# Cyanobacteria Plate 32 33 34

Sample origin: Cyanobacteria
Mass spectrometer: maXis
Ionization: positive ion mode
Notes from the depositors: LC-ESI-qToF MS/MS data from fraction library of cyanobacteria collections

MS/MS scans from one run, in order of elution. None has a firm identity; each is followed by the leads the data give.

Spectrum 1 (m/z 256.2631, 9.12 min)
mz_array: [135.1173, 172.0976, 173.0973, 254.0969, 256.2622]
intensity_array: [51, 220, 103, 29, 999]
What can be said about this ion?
Ion formula probably C16H34NO+.

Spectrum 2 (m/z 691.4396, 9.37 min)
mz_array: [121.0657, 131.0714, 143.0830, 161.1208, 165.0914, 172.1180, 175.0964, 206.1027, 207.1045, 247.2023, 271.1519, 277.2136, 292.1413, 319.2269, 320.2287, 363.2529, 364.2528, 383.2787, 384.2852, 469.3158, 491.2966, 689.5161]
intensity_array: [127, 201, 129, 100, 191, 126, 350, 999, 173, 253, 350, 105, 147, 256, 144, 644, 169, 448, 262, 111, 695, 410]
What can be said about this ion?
Low-mass fragments fit 172.1180 C6H14N5O+, 121.0657 C8H9O+.

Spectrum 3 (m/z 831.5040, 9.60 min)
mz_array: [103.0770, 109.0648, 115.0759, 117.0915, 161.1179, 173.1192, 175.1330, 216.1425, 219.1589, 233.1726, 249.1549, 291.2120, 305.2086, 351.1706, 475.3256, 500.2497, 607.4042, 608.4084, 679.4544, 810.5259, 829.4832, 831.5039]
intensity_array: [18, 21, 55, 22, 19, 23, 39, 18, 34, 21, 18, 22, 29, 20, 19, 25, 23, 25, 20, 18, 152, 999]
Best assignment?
Low-mass fragments fit 161.1179 C8H17O3+, 117.0915 C6H13O2+, 115.0759 C6H11O2+.

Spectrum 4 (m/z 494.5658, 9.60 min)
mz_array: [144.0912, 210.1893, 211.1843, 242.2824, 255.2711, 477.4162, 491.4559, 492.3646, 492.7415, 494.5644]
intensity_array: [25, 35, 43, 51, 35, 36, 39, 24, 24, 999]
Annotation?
Ion formula probably C34H72N+.

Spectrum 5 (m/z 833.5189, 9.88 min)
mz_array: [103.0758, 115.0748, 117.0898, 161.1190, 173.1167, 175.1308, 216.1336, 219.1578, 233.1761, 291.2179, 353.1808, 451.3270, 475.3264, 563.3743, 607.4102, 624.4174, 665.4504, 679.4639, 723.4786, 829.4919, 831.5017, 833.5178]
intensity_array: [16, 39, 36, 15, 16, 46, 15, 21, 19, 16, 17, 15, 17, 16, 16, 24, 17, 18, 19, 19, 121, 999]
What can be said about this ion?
Low-mass fragments fit 103.0758 C5H11O2+.

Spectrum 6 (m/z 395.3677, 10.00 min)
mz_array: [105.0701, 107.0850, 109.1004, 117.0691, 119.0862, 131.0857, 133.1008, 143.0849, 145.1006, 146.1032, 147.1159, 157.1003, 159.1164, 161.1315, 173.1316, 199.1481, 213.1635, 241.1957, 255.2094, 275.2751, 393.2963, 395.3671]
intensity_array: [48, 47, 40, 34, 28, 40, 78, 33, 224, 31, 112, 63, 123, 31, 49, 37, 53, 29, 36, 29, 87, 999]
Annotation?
Ion formula probably C29H47+. Likely class: Steroids and steroid derivatives. (p = 0.88).
Structure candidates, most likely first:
19% Ikshusterol, CCC(CCC(C)C1CCC2C3C(O)C=C4CC(O)CCC4(C)C3CCC12C)C(C)C as [M+H-2H2O]+
4% Stigmast-4-ene-3,6-diol, CCC(CCC(C)C1CCC2C3CC(O)C4=CC(O)CCC4(C)C3CCC12C)C(C)C as [M+H-2H2O]+
4% CCC(CCC(C)C1CCC2C3C=CC4=CC=CCC4(C)C3CCC12C)C(C)C as [M+H]+
73% something else
Assigned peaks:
395.3671 C29H47+ (precursor)
255.2094 C19H27+
241.1957 C18H25+
213.1635 C16H21+
199.1481 C15H19+
173.1316 C13H17+
161.1315 C12H17+
159.1164 C12H15+
157.1003 C12H13+
147.1159 C11H15+
145.1006 C11H13+
143.0849 C11H11+
133.1008 C10H13+
131.0857 C10H11+
119.0862 C9H11+
117.0691 C9H9+
109.1004 C8H13+
107.0850 C8H11+
105.0701 C8H9+

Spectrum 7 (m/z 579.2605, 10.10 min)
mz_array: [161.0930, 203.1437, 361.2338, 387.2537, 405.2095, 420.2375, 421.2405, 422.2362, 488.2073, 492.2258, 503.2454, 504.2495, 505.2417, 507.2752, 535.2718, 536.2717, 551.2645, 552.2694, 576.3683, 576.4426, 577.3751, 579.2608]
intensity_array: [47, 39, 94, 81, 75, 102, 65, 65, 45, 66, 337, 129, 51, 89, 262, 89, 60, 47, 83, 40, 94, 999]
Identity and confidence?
Mass differences fit CO to 551.2645, CO2 to 535.2718.

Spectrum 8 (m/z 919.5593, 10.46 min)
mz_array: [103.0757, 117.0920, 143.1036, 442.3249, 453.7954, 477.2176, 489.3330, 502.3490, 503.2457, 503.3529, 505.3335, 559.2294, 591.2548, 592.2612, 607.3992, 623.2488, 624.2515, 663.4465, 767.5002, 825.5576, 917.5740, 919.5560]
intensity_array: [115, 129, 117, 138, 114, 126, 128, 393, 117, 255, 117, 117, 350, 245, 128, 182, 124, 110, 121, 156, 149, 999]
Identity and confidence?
Low-mass fragments fit 117.0920 C6H13O2+, 103.0757 C5H11O2+.

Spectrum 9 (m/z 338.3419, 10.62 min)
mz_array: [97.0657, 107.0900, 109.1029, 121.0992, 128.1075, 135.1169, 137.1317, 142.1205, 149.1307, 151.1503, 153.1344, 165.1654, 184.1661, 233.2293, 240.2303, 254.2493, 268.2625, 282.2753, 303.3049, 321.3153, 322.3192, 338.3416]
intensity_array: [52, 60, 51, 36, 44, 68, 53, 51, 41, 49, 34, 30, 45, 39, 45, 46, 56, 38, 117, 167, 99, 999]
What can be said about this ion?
Tentatively the lipid FA 22:1 amide (C22H43NO, [M+H]+).

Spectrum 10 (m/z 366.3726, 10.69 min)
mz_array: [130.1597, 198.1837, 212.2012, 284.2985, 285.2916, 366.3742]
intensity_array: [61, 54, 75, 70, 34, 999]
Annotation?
Ion formula probably C24H48NO+.

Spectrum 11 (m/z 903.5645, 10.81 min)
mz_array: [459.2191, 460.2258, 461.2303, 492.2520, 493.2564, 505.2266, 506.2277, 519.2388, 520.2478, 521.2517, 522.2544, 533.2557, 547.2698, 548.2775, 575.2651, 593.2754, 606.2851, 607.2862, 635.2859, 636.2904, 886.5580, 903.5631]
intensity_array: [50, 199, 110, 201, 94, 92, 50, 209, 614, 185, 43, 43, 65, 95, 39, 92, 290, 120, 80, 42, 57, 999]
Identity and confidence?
Ion formula probably C55H75N4O7+. A better scan would help confirm this. (p = 0.74).
Assigned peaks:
903.5631 C55H75N4O7+ (precursor)
635.2859 C37H39N4O6+
606.2851 C38H40NO6+
593.2754 C35H37N4O5+
575.2651 C35H35N4O4+
520.2478 C34H34NO4+
506.2277 C28H32N3O6+
505.2266 C31H29N4O3+

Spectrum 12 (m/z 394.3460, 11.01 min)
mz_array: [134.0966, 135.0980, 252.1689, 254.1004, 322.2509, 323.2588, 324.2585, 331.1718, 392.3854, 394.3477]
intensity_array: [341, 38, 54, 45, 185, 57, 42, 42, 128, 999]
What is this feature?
Likely DODPA, CC(C)(C)CC(C)(C)c1ccc(Nc2ccc(C(C)(C)CC(C)(C)C)cc2)cc1 (C28H43N, [M+H]+). A better scan would help confirm this. (p = 0.76).
Structure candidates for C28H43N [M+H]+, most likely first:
76% DODPA, CC(C)(C)CC(C)(C)c1ccc(Nc2ccc(C(C)(C)CC(C)(C)C)cc2)cc1
7% CCC(C)CC(C)(C)c1ccc(Nc2ccc(C(C)(C)CC(C)(C)C)cc2)cc1
17% something else
Assigned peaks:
394.3477 C28H44N+ (precursor)
323.2588 C23H33N+•
322.2509 C23H32N+ (*C(C)(C)c1ccc(Nc2ccc(C(C)(C)CC(C)(C)C)cc2)cc1)
134.0966 C9H12N+

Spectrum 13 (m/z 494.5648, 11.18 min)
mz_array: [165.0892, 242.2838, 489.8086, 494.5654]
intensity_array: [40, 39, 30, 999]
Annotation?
Ion formula probably C34H72N+.

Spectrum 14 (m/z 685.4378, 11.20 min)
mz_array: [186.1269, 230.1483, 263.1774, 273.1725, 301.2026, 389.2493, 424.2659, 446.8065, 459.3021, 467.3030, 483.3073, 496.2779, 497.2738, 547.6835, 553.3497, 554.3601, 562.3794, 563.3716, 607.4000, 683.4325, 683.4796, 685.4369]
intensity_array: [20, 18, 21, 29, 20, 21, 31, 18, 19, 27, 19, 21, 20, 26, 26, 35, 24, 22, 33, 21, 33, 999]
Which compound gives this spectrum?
Ion formula probably C42H63NaO4P+. Another ion of the same compound would help confirm this.

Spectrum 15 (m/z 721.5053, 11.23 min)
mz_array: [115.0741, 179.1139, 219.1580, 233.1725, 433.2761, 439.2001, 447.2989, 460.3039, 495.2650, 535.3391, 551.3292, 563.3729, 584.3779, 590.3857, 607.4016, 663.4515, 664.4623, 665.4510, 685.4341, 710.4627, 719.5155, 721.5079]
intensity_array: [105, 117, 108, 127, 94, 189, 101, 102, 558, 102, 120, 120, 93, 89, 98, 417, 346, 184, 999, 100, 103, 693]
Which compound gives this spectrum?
Ion formula probably C44H70N2O4P+. Another ion of the same compound would help confirm this.
